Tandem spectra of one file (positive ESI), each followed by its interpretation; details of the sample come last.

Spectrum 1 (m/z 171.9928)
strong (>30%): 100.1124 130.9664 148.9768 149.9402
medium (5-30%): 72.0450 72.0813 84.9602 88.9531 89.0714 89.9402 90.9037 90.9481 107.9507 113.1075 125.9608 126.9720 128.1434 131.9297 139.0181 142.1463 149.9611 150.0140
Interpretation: Likely inorganic or metal-containing ion. Elutes at 97 s.

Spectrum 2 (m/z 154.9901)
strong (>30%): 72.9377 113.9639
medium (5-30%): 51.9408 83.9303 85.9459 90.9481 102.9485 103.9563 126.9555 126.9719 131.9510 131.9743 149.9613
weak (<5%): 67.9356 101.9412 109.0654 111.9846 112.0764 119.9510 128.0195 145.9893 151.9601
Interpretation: Likely inorganic or metal-containing ion. Elutes at 103 s.

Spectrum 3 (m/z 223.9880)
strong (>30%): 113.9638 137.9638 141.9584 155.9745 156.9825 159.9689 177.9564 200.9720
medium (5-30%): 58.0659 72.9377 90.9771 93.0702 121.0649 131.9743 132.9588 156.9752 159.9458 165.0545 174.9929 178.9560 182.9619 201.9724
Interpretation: Likely inorganic or metal-containing ion. Elutes at 97 s.

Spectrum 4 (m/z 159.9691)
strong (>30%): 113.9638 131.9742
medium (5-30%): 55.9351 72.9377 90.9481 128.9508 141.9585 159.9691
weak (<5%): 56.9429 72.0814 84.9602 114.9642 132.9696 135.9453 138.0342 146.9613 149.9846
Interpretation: Likely inorganic or metal-containing ion. Elutes at 96 s.

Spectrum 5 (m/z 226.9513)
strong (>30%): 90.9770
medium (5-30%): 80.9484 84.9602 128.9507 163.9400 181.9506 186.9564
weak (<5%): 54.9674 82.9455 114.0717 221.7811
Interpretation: Likely inorganic or metal-containing ion. Elutes at 104 s.

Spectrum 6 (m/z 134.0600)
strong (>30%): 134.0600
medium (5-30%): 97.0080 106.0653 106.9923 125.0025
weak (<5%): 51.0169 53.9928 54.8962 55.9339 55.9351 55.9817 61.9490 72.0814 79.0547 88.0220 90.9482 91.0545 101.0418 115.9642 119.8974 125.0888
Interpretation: The ion is C8H8NO+. Elutes at 84 s.

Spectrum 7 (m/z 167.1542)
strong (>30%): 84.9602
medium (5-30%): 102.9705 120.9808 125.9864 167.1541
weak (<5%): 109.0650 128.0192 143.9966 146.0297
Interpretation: Best ion formula, uncertain: C10H19N2+. The call may need more than this one scan. Some main peaks are unassigned, so the spectrum may be mixed. Elutes at 86 s.

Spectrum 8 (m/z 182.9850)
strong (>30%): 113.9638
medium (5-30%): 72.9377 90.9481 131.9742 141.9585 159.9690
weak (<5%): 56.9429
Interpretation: Likely inorganic or metal-containing ion. Elutes at 102 s.

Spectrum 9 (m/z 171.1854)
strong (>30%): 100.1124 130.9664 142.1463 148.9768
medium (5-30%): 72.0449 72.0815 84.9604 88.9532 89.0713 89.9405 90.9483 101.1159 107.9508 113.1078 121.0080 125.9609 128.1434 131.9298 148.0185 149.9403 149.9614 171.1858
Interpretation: Ion C10H23N2+, likely [M+H]+ of C10H22N2; structure open. Some main peaks are unassigned, so the spectrum may be mixed. Elutes at 89 s.

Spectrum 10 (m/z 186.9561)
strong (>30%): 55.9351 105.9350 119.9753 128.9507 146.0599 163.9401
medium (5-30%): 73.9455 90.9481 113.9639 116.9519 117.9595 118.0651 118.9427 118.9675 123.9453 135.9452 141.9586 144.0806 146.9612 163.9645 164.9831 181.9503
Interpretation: Likely inorganic or metal-containing ion. Elutes at 90 s.

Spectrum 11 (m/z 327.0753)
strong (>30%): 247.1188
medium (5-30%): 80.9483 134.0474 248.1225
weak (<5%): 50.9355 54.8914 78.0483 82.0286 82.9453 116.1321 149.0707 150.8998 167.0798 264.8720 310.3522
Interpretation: Mass differences fit SO3 to 247.1188. Candidate ion formulas, none certain: C12H15N4O5S+ (score 0.39, explains 43%). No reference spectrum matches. Elutes at 93 s.

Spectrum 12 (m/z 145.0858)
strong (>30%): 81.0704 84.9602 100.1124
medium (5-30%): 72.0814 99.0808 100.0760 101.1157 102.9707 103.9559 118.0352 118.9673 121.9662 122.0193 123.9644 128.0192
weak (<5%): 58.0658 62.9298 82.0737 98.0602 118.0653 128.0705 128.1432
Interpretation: Best ion formula, uncertain: C7H13O3+. Some main peaks are unassigned, so the spectrum may be mixed. Elutes at 95 s.

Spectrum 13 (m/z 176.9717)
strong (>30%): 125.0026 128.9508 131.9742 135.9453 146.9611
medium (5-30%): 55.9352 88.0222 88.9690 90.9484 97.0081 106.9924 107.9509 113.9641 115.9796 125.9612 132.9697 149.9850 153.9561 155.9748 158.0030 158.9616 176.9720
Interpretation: Likely inorganic or metal-containing ion. Elutes at 91 s.

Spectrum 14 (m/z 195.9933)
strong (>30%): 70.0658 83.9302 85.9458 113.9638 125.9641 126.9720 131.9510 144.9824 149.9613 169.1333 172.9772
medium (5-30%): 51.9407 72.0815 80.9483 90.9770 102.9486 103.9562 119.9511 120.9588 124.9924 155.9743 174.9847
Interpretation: Likely inorganic or metal-containing ion. Elutes at 92 s.

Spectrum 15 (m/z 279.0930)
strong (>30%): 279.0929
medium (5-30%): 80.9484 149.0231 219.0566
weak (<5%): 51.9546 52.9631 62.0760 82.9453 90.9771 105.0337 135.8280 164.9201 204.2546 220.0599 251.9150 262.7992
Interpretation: The ion is C18H16OP+. A better scan would help confirm this. Elutes at 100 s.

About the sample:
Sample origin: Homo sapiens
MS platform: Q Exactive
Material: blood plasma
Title: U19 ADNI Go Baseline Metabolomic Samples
